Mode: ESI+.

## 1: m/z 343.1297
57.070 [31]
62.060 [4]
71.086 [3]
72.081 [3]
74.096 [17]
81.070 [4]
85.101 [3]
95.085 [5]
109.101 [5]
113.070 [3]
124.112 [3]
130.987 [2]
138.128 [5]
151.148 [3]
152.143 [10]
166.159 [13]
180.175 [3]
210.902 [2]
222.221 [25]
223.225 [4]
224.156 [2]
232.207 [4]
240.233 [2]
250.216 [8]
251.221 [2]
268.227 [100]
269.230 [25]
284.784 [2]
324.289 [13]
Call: By mass alone: 95.085 C7H11+, 74.096 C4H12N+, 57.070 C4H9+. Retention 7.0 min.

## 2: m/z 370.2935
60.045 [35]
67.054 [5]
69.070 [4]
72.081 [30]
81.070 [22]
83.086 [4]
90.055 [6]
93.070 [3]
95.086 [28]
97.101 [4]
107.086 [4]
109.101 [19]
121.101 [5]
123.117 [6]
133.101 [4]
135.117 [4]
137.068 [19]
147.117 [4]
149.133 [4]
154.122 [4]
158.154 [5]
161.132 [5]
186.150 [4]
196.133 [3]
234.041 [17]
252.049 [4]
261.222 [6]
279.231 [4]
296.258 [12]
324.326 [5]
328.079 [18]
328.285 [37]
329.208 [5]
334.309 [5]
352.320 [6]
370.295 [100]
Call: Mass differences fit C2H2O to 328.285, C3H9NO2 to 279.231. Tentative composition C21H40NO4+. Retention 7.0 min.

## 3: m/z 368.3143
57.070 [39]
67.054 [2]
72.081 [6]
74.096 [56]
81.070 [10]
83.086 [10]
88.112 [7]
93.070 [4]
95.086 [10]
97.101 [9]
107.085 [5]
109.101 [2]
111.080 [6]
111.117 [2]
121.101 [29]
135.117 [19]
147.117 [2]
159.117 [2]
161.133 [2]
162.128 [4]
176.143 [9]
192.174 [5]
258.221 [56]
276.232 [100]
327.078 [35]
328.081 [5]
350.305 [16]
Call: Mass differences fit H2O to 350.305. Tentative composition C22H42NO3+. Retention 7.3 min.

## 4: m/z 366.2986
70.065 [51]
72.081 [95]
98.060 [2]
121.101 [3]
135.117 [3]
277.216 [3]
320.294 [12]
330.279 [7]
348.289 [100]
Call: Mass differences fit H2O to 348.289, CH2O2 to 320.294. A weak lead: FA 18:2;O2 amide of pyrrolidine, C22H39NO3, [M+H]+. Retention 7.4 min.

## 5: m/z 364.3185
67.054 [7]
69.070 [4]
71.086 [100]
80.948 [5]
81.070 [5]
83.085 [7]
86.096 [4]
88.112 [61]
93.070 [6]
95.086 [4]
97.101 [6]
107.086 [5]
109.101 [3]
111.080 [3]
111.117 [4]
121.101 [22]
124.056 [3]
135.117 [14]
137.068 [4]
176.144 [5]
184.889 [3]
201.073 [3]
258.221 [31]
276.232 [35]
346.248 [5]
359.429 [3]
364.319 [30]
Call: Tentative composition C23H42NO2+. Retention 7.6 min.

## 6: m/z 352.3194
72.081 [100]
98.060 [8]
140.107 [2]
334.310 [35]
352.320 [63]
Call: Mass differences fit H2O to 334.310. Peaks explained: 334.310 C22H40NO+, 98.060 C5H8NO+, 72.081 C4H10N+. A weak lead: FA 18:1;O amide of pyrrolidine, C22H41NO2, [M+H]+. Retention 7.7 min.

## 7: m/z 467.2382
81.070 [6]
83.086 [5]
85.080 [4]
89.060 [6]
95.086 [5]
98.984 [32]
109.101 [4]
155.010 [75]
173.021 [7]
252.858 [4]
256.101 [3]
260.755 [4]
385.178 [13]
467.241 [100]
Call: By mass alone: 89.060 C4H9O2+, 83.086 C6H11+, 81.070 C6H9+. Candidate ion formulas, none certain: C21H40O9P+ 0.76; C23H40KO7+ 0.10. The first would be C21H39O9P as [M+H]+. Retention 7.7 min.

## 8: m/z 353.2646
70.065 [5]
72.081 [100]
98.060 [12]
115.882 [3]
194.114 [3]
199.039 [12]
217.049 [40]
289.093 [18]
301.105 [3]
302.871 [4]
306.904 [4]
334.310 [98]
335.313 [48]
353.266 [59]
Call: By mass alone: 98.060 C5H8NO+, 72.081 C4H10N+, 70.065 C4H8N+. Retention 7.7 min.

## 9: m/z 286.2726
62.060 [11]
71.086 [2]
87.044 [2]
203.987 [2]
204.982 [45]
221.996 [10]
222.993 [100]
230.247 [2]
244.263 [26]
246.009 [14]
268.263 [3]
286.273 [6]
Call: Mass differences fit C2H2O to 244.263. Tentative composition C17H36NO2+. Some main peaks are unassigned, so the spectrum may be mixed. Retention 7.7 min.

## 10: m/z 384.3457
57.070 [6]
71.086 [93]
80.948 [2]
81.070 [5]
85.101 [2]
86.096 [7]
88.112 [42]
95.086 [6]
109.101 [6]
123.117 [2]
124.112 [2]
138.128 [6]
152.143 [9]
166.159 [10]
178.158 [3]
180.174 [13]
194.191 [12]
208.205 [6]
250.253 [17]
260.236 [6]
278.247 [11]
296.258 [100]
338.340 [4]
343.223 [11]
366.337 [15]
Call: Mass differences fit H2O to 366.337. C23H46NO3+; most likely C23H45NO3 as [M+H]+. No structure assigned. Likely class: Fatty Acyls. Retention 7.9 min.
Ranked candidates for C23H45NO3 [M+H]+: 18-oxo-18-(pentylamino)octadecanoic acid, CCCCCNC(=O)CCCCCCCCCCCCCCCCC(=O)O (30%) | CCC(C)CNC(=O)CCCCCCCCCCCCCCCCC(=O)O (in silico) (3%) | not listed (67%)

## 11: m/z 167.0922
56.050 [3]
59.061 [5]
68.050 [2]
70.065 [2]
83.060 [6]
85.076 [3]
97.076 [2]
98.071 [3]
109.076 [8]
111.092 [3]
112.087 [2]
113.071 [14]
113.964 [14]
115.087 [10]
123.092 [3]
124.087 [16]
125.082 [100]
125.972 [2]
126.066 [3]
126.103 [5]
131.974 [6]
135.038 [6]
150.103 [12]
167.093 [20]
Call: Mass differences fit C2H2O to 125.082, HNCO to 124.087. Fragments: 125.082 C5H9N4+, 124.087 C6H10N3+, 113.071 C5H9N2O+. C7H11N4O+; most likely C7H10N4O as [M+H]+. No structure assigned. Retention 8.5 min.
Ranked candidates for C7H10N4O [M+H]+: CC(=O)Nc1nnc(C)c(C)n1 (in silico) (7%) | CC(=O)Nc1nc(C)nc(C)n1 (in silico) (6%) | not listed (87%)

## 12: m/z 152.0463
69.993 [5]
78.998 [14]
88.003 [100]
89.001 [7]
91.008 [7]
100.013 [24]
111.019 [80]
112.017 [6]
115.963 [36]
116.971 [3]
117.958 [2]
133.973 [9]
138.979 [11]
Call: Tentative composition C6H11KNO+. Another ion of the same compound would help confirm this. Some main peaks are unassigned, so the spectrum may be mixed. Retention 12.0 min.

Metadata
Organism: Nasua nasua
Instrument: Q Exactive
Study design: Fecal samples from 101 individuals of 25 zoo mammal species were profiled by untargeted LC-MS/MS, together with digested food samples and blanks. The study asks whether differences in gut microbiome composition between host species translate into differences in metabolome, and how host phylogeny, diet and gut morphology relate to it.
Preparation in this study: Feces (10% w/v in anaerobic PBS-glycerol) extracted overnight in 50% methanol; foods given in vitro pepsin/pancreatin digestion. Acquity UPLC I-Class coupled to Q Exactive Orbitrap, DDA.
Method: LC-MS/MS, Q Exactive, DDA
Extract: 50% methanol
Material: feces
Project: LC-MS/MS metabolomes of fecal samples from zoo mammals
